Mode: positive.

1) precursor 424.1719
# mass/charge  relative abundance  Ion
424.1729  1.00  C22H27NNaO6+ precursor
147.0446  0.13  C9H7O2+
145.0305  0.12
422.1591  0.08
177.0543  0.08
159.1195  0.06
201.0568  0.06  C12H9O3+
331.1809  0.06  C19H25NO4+•
315.1536  0.05
202.1097  0.05  C9H16NO4+
189.1327  0.04
157.1000  0.04
149.0605  0.04  C9H9O2+
147.1160  0.04
ID: Best ion formula, uncertain: C22H27NNaO6+. Confidence 0.52. Observed at 248 s.

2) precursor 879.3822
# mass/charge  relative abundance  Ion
177.0553  1.00  C10H9O3+
439.1846  0.28
323.0912  0.22
615.2376  0.17
178.0601  0.14
411.1885  0.13
440.1981  0.10  C27H26N3O3+
324.1024  0.07  C22H14NO2+
511.2945  0.06
616.2382  0.06
265.1576  0.05  C14H21N2O3+
248.1306  0.05  C14H18NO3+
465.1839  0.04
145.0343  0.04
ID: C48H55N4O12+; most likely C48H54N4O12 as [M+H]+. No structure assigned. Confidence 0.70. Observed at 248 s.

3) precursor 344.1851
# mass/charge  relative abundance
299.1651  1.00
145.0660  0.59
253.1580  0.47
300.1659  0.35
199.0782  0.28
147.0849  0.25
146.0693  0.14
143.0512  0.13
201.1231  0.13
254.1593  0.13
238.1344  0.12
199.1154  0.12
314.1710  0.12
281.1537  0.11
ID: Best ion formula, uncertain: C20H26NO4+. A better scan would help confirm this. Observed at 248 s.

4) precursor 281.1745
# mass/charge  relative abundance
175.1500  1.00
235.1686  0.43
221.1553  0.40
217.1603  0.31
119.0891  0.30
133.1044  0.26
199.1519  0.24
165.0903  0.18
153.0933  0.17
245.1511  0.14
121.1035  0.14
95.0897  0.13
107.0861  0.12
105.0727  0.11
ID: Neutral losses: C2H4O2 to 221.1553, CH2O2 + H2O to 217.1603. By mass alone: 107.0861 C8H11+. Formula: undetermined. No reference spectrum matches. Observed at 253 s.

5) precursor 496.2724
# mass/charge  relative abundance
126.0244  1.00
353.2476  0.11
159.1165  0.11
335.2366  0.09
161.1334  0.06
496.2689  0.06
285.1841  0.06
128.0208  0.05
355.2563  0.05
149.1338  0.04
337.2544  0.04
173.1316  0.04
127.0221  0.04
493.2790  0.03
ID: Best ion formula, uncertain: C26H42NO6S+. This spectrum alone may not be enough to confirm it. Much of the strong signal is not assigned to this ion. Observed at 255 s.

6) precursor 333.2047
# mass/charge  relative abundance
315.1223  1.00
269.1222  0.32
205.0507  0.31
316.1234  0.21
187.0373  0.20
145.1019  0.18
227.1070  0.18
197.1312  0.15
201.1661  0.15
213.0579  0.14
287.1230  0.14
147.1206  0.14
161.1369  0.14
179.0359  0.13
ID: C20H29O4+; most likely C20H28O4 as [M+H]+. No structure assigned. Much of the strong signal is not assigned to this ion. Observed at 255 s.

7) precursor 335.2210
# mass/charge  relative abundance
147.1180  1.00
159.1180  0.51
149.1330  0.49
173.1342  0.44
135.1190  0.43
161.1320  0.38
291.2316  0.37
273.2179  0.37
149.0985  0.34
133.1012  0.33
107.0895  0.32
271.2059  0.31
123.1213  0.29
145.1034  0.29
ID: C20H31O4+; most likely C20H30O4 as [M+H]+. No structure assigned. Observed at 260 s.

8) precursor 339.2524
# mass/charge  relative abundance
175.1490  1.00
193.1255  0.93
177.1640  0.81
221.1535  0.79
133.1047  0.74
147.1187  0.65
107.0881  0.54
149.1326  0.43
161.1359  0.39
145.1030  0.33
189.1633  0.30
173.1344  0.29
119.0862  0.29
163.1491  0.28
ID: C20H35O4+; most likely C20H34O4 as [M+H]+. No structure assigned. Observed at 267 s.

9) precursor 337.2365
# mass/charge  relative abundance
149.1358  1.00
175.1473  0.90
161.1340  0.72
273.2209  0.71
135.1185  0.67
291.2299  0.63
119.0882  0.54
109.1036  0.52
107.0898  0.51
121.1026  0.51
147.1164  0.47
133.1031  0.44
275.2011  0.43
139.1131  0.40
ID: Ion formula C20H33O4+; adduct and structure open. A better scan would help confirm this. Observed at 268 s.

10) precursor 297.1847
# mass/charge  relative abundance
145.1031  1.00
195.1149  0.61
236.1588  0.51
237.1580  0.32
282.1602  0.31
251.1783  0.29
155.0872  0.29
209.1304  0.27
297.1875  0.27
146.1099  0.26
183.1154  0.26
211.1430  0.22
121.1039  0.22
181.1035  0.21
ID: Best ion formula, uncertain: C20H25O2+. Possibly formed in the source. Observed at 272 s.

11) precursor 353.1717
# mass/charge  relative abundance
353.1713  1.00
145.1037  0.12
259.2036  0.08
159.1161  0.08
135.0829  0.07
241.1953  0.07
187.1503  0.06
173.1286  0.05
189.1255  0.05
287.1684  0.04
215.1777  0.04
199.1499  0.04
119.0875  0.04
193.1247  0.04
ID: Formula: undetermined. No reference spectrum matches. Observed at 273 s.

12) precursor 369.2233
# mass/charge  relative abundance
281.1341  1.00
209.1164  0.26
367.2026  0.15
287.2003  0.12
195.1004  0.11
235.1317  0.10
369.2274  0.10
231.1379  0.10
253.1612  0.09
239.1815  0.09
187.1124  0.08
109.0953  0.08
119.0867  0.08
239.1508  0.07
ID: By mass alone: 119.0867 C9H11+. Formula: undetermined. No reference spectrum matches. Observed at 276 s.

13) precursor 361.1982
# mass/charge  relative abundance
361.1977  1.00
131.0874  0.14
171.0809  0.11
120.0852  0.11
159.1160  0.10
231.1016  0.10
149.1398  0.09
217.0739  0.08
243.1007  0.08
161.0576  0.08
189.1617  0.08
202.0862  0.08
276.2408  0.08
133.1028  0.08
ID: Ion formula C19H30NaO5+; adduct and structure open. This ion alone may not settle the call. Observed at 276 s.

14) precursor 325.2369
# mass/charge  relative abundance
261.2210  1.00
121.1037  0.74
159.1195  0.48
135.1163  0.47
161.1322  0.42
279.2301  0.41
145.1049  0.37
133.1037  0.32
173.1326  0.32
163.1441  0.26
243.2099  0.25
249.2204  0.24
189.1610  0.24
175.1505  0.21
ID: By mass alone: 163.1441 C7H19N2O2+. Formula: undetermined. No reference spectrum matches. Observed at 283 s.

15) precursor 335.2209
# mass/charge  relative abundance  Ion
95.0886  1.00
159.1181  0.94  C12H15+ loss of C8H16O4
173.1348  0.80
133.1028  0.76  C10H13+
107.0889  0.63
145.1015  0.62  C11H13+ loss of C9H18O4
135.1196  0.61
121.1027  0.57  C9H13+
147.1195  0.55
175.1157  0.47
177.1258  0.43
199.1496  0.40  C15H19+ loss of C5H12O4
109.1052  0.39
161.1336  0.37  C12H17+ loss of C8H14O4
ID: C20H31O4+; most likely C20H30O4 as [M+H]+. No structure assigned. A better scan would help confirm this. Confidence 0.71. Observed at 284 s.

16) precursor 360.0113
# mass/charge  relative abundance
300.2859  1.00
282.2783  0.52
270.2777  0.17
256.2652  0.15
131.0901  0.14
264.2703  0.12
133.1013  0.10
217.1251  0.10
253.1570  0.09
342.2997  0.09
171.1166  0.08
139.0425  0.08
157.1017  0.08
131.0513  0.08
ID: By mass alone: 157.1017 C12H13+, 133.1013 C10H13+. Formula: undetermined. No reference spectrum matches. Observed at 290 s.

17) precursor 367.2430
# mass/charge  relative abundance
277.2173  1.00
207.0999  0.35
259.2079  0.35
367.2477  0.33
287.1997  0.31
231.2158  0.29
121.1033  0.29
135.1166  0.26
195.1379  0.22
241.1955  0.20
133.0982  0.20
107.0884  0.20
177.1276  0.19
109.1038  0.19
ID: Formula: undetermined. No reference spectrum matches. Observed at 293 s.

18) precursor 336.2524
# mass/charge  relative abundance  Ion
149.1339  1.00  C11H17+ loss of C9H17NO3
161.1349  0.59
135.1196  0.55
121.1026  0.52  C9H13+
175.1499  0.52  C13H19+ loss of C7H15NO3
191.1426  0.46
290.2455  0.45
273.2229  0.40  C19H29O+ loss of CH5NO2
142.1251  0.39
301.2159  0.38  C20H29O2+ loss of H2O + NH3
156.1379  0.33
163.1498  0.30  C12H19+ loss of C8H15NO3
199.1497  0.30
133.1033  0.29
ID: C20H34NO3+; most likely C20H33NO3 as [M+H]+. No structure assigned. Confidence 0.74. Observed at 298 s.

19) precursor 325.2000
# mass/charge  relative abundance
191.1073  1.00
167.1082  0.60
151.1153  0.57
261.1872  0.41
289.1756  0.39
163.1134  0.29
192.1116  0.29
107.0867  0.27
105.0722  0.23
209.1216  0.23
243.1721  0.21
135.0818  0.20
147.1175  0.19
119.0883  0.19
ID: Neutral losses: CH2O2 + H2O to 261.1872. By mass alone: 147.1175 C11H15+, 107.0867 C8H11+. Formula: undetermined. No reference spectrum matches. Observed at 300 s.

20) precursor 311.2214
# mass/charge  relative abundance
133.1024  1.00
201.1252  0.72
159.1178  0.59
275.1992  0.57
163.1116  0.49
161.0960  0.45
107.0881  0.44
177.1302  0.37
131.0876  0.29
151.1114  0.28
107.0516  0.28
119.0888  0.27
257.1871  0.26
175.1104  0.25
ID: Best ion formula, uncertain: C18H31O4+. This ion alone may not settle the call. Much of the strong signal is not assigned to this ion. Observed at 308 s.

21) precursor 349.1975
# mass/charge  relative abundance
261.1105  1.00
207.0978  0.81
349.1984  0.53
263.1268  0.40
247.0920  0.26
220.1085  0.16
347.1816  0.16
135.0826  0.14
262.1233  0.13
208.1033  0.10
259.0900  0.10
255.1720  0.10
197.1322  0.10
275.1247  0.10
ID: Best ion formula, uncertain: C18H30NaO5+. This ion alone may not settle the call. Observed at 320 s.

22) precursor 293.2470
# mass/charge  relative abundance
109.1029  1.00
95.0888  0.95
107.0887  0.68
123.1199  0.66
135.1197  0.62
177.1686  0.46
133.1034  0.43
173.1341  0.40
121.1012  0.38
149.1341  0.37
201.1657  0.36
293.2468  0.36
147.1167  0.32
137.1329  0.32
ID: Ion formula C19H33O2+; adduct and structure open. A better scan would help confirm this. Much of the strong signal is not assigned to this ion. Observed at 343 s.

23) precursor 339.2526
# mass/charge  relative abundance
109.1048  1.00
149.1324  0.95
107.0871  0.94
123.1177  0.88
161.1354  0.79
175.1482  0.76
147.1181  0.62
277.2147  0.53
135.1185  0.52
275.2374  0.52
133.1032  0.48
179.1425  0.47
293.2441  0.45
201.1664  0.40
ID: C20H35O4+; most likely C20H34O4 as [M+H]+. No structure assigned. Observed at 343 s.

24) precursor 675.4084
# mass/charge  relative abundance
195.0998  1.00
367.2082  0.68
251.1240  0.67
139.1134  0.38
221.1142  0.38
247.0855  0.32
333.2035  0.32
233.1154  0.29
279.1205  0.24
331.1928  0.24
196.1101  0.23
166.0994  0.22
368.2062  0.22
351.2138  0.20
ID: By mass alone: 139.1134 C9H15O+. Formula: undetermined. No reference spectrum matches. Observed at 346 s.

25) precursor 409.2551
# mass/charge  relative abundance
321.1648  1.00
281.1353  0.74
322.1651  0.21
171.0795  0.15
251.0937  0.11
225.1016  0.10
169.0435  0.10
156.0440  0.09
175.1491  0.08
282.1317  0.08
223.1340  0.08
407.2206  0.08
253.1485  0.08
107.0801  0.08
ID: Formula: undetermined. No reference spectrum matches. Observed at 348 s.

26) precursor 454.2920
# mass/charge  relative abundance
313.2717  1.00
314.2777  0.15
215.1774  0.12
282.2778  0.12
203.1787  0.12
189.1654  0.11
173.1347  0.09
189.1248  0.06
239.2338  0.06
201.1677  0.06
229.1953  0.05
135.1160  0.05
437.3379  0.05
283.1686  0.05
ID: Ion formula C21H45NO7P+; adduct and structure open. Observed at 358 s.

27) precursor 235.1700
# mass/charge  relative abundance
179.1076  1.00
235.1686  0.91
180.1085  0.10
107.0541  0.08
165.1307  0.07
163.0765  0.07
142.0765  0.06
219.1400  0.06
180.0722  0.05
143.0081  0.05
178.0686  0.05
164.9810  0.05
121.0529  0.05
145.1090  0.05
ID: Ranked ion formulas (unconfirmed): C15H23O2+ 0.39. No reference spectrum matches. Observed at 363 s.

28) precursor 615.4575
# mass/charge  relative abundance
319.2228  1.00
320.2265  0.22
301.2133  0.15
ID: Ranked ion formulas (unconfirmed): C33H63N2O8+ 0.11. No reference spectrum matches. Observed at 364 s.

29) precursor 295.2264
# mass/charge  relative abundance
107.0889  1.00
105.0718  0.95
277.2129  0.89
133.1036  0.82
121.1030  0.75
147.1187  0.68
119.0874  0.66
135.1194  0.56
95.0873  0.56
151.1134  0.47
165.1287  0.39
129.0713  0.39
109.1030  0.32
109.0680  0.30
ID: Ion formula C18H31O3+; adduct and structure open. A better scan would help confirm this. Much of the strong signal is not assigned to this ion. Observed at 368 s.

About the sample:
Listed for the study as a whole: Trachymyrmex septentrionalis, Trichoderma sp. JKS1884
MS platform: maXis
Run details: time: day 0; material: fungus garden; treatment: untreated (dry); extract: dichloromethane:methanol 2:1
Project: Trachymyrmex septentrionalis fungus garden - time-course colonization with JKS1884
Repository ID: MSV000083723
